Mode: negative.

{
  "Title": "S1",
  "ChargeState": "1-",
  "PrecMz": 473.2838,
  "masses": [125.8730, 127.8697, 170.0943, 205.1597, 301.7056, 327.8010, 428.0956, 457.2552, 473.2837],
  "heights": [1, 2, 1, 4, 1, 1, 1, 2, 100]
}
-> Ion formula C28H42O4P-; adduct and structure open. This scan alone may not settle the call. Elutes at 218 s.

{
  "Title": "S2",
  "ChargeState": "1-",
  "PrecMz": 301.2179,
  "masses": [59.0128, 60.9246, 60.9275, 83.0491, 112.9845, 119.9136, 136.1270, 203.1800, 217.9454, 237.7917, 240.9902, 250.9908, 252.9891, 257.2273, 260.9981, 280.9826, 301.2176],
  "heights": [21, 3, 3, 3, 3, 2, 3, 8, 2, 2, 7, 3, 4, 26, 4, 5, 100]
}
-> Ion formula C20H29O2-; adduct and structure open. This scan alone may not settle the call. Elutes at 217 s.

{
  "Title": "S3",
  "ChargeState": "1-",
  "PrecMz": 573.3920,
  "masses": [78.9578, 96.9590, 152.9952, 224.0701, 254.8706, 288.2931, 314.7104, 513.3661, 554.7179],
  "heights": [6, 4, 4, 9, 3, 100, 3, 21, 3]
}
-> Tentative formulas, best first: C33H53N2O6- 0.26. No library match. Elutes at 217 s.

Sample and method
Organism: Danio rerio
Instrument: Thermo Q Exactive HF-X Orbitrap
Run details: method: reversed phase C18, positive/negative switching, lipidomics; genotype: tango2 mutant; material: muscle; time: 4 weeks; chromatography: Reversed phase; ACQUITY UPLC BEH C18 (100 x 2.1mm,1.7um)
Dataset: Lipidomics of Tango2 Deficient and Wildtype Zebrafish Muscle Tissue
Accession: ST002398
